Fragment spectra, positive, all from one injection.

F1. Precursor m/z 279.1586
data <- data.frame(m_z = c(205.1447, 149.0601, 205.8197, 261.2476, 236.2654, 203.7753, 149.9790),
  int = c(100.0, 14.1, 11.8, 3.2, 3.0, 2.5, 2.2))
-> Ion formula probably C16H23O4+. It comes off at 68.6 min.

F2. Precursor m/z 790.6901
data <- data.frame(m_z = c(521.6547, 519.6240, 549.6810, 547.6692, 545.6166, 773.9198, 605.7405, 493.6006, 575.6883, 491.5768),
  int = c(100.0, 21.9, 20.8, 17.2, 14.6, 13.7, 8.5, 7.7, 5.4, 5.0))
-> Composition C49H92NO6+; not identified further. This scan alone may not settle the call. It comes off at 68.6 min.

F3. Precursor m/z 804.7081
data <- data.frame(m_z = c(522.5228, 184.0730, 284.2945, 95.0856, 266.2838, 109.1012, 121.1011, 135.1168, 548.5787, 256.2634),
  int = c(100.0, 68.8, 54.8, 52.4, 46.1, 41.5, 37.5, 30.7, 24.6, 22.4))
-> Fragments with one fitting formula: 135.1168 C10H15+, 121.1011 C9H13+, 109.1012 C8H13+, 95.0856 C7H11+. It comes off at 68.8 min.

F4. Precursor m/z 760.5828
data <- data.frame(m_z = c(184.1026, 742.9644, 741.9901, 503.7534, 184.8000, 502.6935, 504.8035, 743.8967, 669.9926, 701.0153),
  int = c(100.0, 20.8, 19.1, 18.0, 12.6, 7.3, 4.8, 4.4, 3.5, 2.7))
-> Ion formula probably C42H83NO8P+. (p = 0.87). It comes off at 68.0 min.

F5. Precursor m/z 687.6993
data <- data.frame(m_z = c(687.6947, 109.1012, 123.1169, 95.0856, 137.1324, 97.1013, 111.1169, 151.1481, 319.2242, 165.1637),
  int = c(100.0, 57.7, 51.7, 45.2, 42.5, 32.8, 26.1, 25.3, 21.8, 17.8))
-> Tentative formulas, best first: C47H91O2+ 0.73. Under C47H91O2+: peaks explained: 165.1637 C12H21+, 151.1481 C11H19+, 137.1324 C10H17+, 123.1169 C9H15+, 111.1169 C8H15+, 109.1012 C8H13+, 97.1013 C7H13+, 95.0856 C7H11+. It comes off at 69.0 min.

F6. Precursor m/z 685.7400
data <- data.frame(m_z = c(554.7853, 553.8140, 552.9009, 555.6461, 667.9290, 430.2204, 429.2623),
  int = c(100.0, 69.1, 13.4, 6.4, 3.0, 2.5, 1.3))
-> Reads as inorganic or metal-containing ion. This scan alone may not settle the call. (p = 0.78). It comes off at 67.9 min.

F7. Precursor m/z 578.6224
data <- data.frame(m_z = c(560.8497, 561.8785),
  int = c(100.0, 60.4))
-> Ion formula probably C39H80NO+. This scan alone may not settle the call. It comes off at 68.9 min.

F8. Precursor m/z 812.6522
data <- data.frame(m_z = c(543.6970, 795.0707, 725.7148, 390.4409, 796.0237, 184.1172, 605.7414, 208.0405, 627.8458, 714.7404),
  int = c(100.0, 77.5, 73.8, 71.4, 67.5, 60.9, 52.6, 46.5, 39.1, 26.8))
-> Ion formula probably C47H91NO7P+. This scan alone may not settle the call. Much of the strong signal is not assigned to this ion. It comes off at 67.9 min.

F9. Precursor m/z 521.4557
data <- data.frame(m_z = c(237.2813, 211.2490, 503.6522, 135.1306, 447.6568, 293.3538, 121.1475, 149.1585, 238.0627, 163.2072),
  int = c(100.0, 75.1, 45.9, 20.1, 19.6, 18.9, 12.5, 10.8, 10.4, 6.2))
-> Composition C33H61O4+; not identified further. This scan alone may not settle the call. It comes off at 68.9 min.

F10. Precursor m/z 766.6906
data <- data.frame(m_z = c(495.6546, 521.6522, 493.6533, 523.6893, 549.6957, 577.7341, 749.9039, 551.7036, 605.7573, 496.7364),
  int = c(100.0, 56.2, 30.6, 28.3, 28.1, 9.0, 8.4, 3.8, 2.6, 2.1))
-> Composition C47H92NO6+; not identified further. This scan alone may not settle the call. It comes off at 69.1 min.

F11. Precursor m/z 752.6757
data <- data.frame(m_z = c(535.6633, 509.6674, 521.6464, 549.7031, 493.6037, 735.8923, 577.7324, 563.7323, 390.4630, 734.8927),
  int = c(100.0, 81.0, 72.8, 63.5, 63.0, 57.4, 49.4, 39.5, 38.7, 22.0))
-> Ion formula probably C46H90NO6+. It comes off at 68.4 min.

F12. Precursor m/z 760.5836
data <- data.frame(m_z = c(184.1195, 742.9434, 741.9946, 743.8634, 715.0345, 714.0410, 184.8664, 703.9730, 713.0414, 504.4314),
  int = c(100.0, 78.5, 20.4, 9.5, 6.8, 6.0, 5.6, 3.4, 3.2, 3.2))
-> Composition C42H83NO8P+; not identified further. This scan alone may not settle the call. Much of the strong signal is not assigned to this ion. It comes off at 69.1 min.

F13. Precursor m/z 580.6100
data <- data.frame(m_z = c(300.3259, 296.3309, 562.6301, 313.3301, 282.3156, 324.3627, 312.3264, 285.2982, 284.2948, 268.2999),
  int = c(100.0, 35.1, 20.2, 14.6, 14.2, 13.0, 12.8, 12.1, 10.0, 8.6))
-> Reads as inorganic or metal-containing ion. This scan alone may not settle the call. (p = 0.78). It comes off at 67.8 min.

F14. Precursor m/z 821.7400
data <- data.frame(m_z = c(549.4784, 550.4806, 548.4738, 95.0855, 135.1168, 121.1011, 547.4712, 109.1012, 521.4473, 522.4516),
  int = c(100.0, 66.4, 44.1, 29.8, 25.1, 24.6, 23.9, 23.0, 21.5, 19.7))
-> Fragments with one fitting formula: 135.1168 C10H15+, 121.1011 C9H13+, 109.1012 C8H13+, 95.0855 C7H11+. It comes off at 69.1 min.

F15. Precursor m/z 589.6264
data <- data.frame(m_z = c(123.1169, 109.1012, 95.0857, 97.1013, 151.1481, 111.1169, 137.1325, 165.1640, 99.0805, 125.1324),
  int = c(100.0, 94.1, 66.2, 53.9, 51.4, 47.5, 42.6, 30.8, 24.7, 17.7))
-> Ion formula probably C41H81O+. (p = 0.52). It comes off at 69.2 min.
Peak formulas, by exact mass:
165.1640: C12H21+
151.1481: C11H19+
137.1325: C10H17+
125.1324: C9H17+
123.1169: C9H15+
111.1169: C8H15+
109.1012: C8H13+
99.0805: C6H11O+
97.1013: C7H13+
95.0857: C7H11+

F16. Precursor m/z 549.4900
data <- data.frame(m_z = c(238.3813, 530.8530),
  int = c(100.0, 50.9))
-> Ion formula probably C35H65O4+. This scan alone may not settle the call. It comes off at 69.0 min.

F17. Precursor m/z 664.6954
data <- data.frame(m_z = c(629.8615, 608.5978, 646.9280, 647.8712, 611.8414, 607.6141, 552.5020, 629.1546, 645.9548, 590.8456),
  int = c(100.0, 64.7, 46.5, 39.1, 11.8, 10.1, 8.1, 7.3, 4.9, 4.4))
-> Ion formula probably C44H90NO2+. This scan alone may not settle the call. Much of the strong signal is not assigned to this ion. It comes off at 68.3 min.

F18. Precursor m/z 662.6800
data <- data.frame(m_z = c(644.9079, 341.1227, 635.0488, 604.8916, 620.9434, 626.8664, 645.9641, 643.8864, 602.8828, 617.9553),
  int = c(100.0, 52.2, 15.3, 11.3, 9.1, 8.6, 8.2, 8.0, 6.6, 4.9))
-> Composition C44H88NO2+; not identified further. This scan alone may not settle the call. It comes off at 69.2 min.

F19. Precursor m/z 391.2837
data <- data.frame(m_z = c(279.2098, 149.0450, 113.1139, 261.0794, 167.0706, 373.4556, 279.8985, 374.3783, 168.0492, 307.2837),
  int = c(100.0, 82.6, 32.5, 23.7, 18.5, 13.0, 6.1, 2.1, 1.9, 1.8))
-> Reads as siloxane background ion. (p = 0.95). It comes off at 68.4 min.

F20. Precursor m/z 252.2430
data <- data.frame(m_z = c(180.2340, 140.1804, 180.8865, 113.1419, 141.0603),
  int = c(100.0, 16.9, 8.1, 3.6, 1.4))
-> Composition C15H30N3+; not identified further. This scan alone may not settle the call. Much of the strong signal is not assigned to this ion. It comes off at 68.3 min.

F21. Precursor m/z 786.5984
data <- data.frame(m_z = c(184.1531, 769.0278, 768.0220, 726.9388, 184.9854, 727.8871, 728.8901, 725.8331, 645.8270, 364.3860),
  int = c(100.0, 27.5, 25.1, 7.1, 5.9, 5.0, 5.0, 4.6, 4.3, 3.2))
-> Ion formula probably C44H85NO8P+. This scan alone may not settle the call. Much of the strong signal is not assigned to this ion. It comes off at 68.4 min.

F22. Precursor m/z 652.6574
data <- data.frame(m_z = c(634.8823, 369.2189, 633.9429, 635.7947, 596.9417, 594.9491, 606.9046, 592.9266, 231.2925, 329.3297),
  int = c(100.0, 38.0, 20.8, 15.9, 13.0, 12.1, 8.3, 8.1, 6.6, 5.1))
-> Composition C42H86NO3+; not identified further. This scan alone may not settle the call. It comes off at 68.5 min.

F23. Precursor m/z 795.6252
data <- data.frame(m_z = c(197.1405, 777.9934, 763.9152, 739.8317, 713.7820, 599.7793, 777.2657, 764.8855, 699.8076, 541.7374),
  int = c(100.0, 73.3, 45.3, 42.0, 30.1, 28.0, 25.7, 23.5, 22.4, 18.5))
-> Ion formula probably C47H88O7P+. Another ion of the same compound would help confirm this. Much of the strong signal is not assigned to this ion. It comes off at 67.9 min.

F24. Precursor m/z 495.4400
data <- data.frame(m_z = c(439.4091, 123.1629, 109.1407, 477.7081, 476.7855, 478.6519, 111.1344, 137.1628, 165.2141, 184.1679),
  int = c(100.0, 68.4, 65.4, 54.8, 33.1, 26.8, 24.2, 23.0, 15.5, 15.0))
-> Composition C31H59O4+; not identified further. This scan alone may not settle the call. It comes off at 68.8 min.

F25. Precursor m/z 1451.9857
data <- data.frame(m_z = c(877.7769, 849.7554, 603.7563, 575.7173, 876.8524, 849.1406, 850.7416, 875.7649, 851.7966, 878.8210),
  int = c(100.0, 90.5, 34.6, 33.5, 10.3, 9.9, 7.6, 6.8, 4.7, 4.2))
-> Ion formula probably C79H146NaO17P2+. This scan alone may not settle the call. Much of the strong signal is not assigned to this ion. It comes off at 68.5 min.

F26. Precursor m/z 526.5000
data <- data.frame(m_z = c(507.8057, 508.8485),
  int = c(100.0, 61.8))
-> Reads as inorganic or metal-containing ion. This scan alone may not settle the call. (p = 0.76). It comes off at 68.2 min.

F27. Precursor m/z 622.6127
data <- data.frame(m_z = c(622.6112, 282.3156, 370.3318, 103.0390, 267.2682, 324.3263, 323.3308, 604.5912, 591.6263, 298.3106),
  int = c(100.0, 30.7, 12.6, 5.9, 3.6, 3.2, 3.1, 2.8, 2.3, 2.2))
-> Ion formula probably C40H80NO3+. This scan alone may not settle the call. (p = 0.69). It comes off at 69.2 min.
Peak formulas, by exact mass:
622.6112: precursor
370.3318: C22H44NO3+
324.3263: C21H42NO+
323.3308: C22H43O+
298.3106: C19H40NO+
282.3156: C19H40N+
267.2682: C18H35O+
103.0390: C4H7O3+

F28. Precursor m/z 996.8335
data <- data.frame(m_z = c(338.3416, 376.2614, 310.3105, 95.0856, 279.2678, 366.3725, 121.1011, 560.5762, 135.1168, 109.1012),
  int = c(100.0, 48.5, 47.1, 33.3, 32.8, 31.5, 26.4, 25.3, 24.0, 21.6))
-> Likely formula C59H114NO8P ([M+H]+, ion C59H115NO8P+). (p = 0.78). It comes off at 68.6 min.
Peak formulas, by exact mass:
560.5762: C38H74NO+
366.3725: C24H48NO+
338.3416: C22H44NO+
310.3105: C20H40NO+
279.2678: C19H35O+
135.1168: C10H15+
121.1011: C9H13+
109.1012: C8H13+
95.0856: C7H11+
Ranked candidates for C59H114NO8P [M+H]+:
CCCCCCCCC=CCCCCCCCC(=O)OC(COC=CCCCCCCCCCCCCCCCC)COP(=O)(O)OCCNC(=O)CCCCCCCCCCCCCCCCC 21%
something else 79%

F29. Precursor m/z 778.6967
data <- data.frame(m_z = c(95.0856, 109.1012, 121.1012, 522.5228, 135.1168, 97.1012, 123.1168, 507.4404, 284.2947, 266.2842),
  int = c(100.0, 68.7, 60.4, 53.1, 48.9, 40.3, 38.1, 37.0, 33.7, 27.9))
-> Ion formula probably C48H92NO6+. Likely class: Glycerolipids. (p = 0.79). It comes off at 68.6 min.
Peak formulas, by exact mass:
522.5228: C34H68NO2+
507.4404: C32H59O4+
284.2947: C18H38NO+
266.2842: C18H36N+
135.1168: C10H15+
123.1168: C9H15+
121.1012: C9H13+
109.1012: C8H13+
97.1012: C7H13+
95.0856: C7H11+

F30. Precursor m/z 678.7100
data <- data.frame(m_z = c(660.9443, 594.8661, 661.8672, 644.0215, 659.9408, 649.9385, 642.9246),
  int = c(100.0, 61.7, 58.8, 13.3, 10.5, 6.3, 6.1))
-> Reads as inorganic or metal-containing ion. (p = 0.80). It comes off at 68.3 min.

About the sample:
Organism or sample type: Homo sapiens
MS platform: LTQ Orbitrap Velos
Method: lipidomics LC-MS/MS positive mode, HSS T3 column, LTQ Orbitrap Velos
Material: primary human airway epithelial cells
Time: 24 h
Treatment: mock infection
Title: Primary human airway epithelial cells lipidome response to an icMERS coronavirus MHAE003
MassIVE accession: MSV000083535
